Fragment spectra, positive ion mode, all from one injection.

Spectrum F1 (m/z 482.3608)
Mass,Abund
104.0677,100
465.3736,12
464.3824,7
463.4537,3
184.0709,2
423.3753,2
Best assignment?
Composition C24H53NO6P+; not identified further. This scan alone may not settle the call. It comes off at 497 s.

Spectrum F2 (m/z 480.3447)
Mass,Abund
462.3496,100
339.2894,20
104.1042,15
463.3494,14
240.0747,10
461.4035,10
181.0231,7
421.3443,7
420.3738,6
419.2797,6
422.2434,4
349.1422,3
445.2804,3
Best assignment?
Tentative composition C24H51NO6P+. It comes off at 498 s.

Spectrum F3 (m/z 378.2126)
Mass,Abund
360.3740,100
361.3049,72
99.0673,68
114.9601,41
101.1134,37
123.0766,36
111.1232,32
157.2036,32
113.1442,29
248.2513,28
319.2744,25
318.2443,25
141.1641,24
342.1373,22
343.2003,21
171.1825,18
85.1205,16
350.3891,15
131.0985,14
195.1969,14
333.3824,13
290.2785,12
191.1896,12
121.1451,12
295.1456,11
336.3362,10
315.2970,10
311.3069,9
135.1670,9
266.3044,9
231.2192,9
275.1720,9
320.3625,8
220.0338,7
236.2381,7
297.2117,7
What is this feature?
Tentative composition C17H32NO8+. This scan alone may not settle the call. It comes off at 516 s.

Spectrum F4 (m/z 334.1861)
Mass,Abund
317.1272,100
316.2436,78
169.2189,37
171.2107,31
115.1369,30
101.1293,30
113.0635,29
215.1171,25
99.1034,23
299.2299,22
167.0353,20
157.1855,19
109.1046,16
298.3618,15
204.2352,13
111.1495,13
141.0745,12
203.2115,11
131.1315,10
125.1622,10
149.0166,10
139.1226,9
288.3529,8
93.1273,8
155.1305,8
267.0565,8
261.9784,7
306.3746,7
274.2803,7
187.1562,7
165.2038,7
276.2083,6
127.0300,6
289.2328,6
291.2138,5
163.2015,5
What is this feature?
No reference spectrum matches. Formula: undetermined. By mass alone: 139.1226 C8H15N2+. It comes off at 519 s.

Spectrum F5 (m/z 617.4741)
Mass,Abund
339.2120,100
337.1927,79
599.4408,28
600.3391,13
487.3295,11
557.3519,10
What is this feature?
Tentative composition C36H66NaO6+. This scan alone may not settle the call. It comes off at 512 s.

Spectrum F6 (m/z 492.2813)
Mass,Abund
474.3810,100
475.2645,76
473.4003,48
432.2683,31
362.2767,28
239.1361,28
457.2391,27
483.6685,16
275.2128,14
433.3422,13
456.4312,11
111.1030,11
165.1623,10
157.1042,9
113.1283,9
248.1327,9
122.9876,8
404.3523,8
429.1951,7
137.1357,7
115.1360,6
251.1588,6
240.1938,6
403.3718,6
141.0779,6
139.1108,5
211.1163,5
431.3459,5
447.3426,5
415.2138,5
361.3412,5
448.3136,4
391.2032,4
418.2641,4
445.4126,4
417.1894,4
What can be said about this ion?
Tentative composition C23H42NO10+. This scan alone may not settle the call. It comes off at 510 s.

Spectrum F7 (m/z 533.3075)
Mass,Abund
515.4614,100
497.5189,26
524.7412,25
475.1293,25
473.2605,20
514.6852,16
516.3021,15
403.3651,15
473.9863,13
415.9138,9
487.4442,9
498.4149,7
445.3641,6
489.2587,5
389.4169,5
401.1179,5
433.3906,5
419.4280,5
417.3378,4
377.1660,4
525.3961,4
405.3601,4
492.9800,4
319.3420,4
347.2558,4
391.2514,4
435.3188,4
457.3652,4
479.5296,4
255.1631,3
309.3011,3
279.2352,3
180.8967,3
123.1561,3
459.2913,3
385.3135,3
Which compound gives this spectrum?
Tentative composition C28H46NaO8+. This scan alone may not settle the call. It comes off at 521 s.

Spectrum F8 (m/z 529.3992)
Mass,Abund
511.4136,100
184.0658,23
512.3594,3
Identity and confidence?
Composition C32H53N2O4+; not identified further. This scan alone may not settle the call. Some main peaks are unassigned, so the spectrum may be mixed. It comes off at 486 s.

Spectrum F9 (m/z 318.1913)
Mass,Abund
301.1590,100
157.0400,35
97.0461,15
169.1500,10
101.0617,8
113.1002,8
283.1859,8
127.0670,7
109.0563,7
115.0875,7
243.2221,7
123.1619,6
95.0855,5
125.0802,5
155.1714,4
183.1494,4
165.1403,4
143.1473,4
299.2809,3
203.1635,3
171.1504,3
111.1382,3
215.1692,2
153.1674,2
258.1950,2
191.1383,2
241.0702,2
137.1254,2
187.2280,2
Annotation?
Tentative composition C15H28NO6+. This scan alone may not settle the call. Some main peaks are unassigned, so the spectrum may be mixed. It comes off at 506 s.

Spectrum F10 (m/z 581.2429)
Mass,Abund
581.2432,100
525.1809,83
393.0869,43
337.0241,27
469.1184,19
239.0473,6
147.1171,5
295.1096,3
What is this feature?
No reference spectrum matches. Formula: undetermined. Precursor loses C4H8 to 525.1809. By mass alone: 147.1171 C11H15+. It comes off at 481 s.

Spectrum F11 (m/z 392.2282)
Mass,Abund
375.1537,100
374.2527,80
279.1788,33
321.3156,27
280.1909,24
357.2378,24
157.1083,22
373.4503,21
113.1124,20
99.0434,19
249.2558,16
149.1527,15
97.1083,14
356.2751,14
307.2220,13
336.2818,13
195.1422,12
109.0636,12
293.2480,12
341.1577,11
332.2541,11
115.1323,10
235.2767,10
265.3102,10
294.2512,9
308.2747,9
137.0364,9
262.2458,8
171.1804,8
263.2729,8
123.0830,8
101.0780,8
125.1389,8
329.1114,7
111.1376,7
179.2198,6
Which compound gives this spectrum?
Tentative composition C18H34NO8+. This scan alone may not settle the call. It comes off at 520 s.

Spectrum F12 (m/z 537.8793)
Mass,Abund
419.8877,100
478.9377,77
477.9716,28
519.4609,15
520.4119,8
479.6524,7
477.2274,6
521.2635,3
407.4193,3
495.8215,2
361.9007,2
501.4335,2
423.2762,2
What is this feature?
Likely inorganic or metal-containing ion. This scan alone may not settle the call. It comes off at 504 s.

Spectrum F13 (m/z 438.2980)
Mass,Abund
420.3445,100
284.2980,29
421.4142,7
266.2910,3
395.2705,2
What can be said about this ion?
Composition C21H45NO6P+; not identified further. This scan alone may not settle the call. Some main peaks are unassigned, so the spectrum may be mixed. It comes off at 513 s.

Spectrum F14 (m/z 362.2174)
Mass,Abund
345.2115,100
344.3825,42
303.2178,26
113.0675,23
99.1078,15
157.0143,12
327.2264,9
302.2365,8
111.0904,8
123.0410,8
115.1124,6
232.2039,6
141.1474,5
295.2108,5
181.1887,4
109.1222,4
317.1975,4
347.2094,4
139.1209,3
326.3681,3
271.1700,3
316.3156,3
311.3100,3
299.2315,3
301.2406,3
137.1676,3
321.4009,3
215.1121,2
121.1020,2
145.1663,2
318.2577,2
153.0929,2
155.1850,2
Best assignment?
Composition C17H32NO7+; not identified further. This scan alone may not settle the call. It comes off at 502 s.

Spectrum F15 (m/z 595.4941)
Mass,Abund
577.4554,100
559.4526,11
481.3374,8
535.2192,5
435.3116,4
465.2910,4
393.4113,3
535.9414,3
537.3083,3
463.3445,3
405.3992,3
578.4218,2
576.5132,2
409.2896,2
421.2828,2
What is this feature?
Tentative composition C36H67O6+. This scan alone may not settle the call. Some main peaks are unassigned, so the spectrum may be mixed. It comes off at 514 s.

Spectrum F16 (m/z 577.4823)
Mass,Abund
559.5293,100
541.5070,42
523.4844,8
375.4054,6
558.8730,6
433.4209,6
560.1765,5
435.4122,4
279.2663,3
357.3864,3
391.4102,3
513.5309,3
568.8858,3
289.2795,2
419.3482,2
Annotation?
Composition C36H65O5+; not identified further. This scan alone may not settle the call. Some main peaks are unassigned, so the spectrum may be mixed. It comes off at 508 s.

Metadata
Organism: Homo sapiens
Mass spectrometer: LTQ Velos ETD
Clinical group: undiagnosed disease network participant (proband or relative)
Material: blood plasma
Method: LC-MS/MS lipidomics positive mode
Data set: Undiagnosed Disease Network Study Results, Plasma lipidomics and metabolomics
